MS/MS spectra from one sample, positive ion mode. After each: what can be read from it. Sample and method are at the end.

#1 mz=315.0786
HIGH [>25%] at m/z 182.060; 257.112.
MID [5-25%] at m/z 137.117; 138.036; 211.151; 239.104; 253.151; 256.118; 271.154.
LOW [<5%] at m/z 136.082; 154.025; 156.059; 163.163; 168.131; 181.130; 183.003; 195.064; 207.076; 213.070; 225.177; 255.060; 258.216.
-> Ion formula C10H16N2NaO8+; adduct and structure open. This scan alone may not settle the call. Much of the strong signal is not assigned to this ion. tR 139 s.

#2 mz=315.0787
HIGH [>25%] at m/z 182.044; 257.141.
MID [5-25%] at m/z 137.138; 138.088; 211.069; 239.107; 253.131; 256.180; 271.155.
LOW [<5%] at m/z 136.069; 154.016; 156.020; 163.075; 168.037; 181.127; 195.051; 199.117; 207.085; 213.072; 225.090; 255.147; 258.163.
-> Best ion formula, uncertain: C10H16N2NaO8+. This scan alone may not settle the call. Much of the strong signal is not assigned to this ion. tR 143 s.

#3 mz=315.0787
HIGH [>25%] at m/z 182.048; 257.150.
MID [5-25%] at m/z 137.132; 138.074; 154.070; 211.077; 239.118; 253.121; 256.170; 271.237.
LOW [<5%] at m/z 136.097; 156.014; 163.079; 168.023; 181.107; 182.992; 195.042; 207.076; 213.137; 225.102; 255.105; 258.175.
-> Best ion formula, uncertain: C10H16N2NaO8+. This scan alone may not settle the call. Much of the strong signal is not assigned to this ion. tR 145 s.

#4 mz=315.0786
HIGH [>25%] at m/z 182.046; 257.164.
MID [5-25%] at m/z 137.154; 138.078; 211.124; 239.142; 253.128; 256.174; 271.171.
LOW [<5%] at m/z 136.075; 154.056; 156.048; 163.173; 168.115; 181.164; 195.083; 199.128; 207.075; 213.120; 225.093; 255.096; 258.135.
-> Best ion formula, uncertain: C10H16N2NaO8+. This scan alone may not settle the call. Much of the strong signal is not assigned to this ion. tR 141 s.

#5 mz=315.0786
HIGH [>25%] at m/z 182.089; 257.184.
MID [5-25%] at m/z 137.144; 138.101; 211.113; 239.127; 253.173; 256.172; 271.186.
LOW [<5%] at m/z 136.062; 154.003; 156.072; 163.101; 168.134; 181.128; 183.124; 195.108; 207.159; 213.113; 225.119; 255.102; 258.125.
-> Best ion formula, uncertain: C10H16N2NaO8+. This scan alone may not settle the call. Much of the strong signal is not assigned to this ion. tR 147 s.

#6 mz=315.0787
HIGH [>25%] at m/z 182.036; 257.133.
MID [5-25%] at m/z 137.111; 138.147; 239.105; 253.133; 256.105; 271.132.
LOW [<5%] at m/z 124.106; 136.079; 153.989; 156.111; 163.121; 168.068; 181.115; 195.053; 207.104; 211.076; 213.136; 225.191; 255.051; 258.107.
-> Best ion formula, uncertain: C10H16N2NaO8+. This scan alone may not settle the call. Much of the strong signal is not assigned to this ion. tR 142 s.

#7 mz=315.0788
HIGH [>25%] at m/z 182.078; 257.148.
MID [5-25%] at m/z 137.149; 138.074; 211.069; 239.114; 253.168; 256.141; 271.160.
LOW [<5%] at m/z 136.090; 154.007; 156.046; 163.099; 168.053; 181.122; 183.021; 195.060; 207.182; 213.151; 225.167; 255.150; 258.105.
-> Ion formula C10H16N2NaO8+; adduct and structure open. This scan alone may not settle the call. Much of the strong signal is not assigned to this ion. tR 144 s.

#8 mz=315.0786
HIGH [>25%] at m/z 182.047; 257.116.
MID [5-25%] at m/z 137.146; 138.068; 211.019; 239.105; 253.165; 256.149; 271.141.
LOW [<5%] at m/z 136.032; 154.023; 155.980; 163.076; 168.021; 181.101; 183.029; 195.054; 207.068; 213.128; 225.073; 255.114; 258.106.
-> Best ion formula, uncertain: C10H16N2NaO8+. This scan alone may not settle the call. Much of the strong signal is not assigned to this ion. tR 141 s.

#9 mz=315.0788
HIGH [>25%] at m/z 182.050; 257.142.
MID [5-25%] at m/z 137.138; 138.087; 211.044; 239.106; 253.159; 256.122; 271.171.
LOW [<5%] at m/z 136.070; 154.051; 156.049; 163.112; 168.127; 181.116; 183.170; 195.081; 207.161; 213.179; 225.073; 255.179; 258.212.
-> Best ion formula, uncertain: C10H16N2NaO8+. This scan alone may not settle the call. Much of the strong signal is not assigned to this ion. tR 146 s.

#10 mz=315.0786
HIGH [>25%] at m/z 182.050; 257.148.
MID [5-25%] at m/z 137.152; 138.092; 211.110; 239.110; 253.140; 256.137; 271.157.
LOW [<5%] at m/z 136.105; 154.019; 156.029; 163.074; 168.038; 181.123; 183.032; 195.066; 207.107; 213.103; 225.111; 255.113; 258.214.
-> Best ion formula, uncertain: C10H16N2NaO8+. This scan alone may not settle the call. Much of the strong signal is not assigned to this ion. tR 137 s.

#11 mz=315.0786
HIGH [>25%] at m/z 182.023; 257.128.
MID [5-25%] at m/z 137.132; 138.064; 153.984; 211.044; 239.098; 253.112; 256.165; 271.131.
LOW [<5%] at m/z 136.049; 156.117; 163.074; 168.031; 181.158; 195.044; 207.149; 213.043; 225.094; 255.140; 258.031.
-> Ion formula C10H16N2NaO8+; adduct and structure open. This scan alone may not settle the call. Much of the strong signal is not assigned to this ion. tR 145 s.

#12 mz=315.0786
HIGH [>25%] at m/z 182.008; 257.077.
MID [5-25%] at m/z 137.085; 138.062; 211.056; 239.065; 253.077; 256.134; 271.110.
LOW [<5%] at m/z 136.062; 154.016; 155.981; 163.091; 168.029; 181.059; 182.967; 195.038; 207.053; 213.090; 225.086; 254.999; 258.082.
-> Tentatively EDTA, O=C(O)CN(CCN(CC(=O)O)CC(=O)O)CC(=O)O (C10H16N2O8, [M+Na]+). This scan alone may not settle the call. Estimated probability 0.68. tR 140 s.
Assigned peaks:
- 253.077 C9H14N2NaO5+ (loss of CH2O3)
Candidates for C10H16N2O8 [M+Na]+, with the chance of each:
- EDTA, O=C(O)CN(CCN(CC(=O)O)CC(=O)O)CC(=O)O 0.68
- other 0.32

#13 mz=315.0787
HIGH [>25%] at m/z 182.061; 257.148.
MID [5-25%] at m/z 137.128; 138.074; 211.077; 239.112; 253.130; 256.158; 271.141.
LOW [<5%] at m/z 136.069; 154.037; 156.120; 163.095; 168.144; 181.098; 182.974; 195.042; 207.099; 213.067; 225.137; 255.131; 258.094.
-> Best ion formula, uncertain: C10H16N2NaO8+. This scan alone may not settle the call. Much of the strong signal is not assigned to this ion. tR 148 s.

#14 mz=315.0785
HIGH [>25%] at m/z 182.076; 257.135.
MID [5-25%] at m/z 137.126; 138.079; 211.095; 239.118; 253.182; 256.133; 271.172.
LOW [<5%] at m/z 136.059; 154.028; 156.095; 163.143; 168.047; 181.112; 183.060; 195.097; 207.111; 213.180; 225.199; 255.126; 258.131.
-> Best ion formula, uncertain: C10H16N2NaO8+. This scan alone may not settle the call. Much of the strong signal is not assigned to this ion. tR 136 s.

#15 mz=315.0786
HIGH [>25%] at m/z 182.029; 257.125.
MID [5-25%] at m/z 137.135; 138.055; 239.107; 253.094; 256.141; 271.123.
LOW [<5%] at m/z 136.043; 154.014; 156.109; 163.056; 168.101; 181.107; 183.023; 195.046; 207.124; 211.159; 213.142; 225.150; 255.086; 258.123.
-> Ion formula C10H16N2NaO8+; adduct and structure open. This scan alone may not settle the call. Much of the strong signal is not assigned to this ion. tR 138 s.

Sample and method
Organism: Homo sapiens
Mass spectrometer: LTQ Orbitrap Velos (Thermo Scientific)
Material: maternal plasma
Title: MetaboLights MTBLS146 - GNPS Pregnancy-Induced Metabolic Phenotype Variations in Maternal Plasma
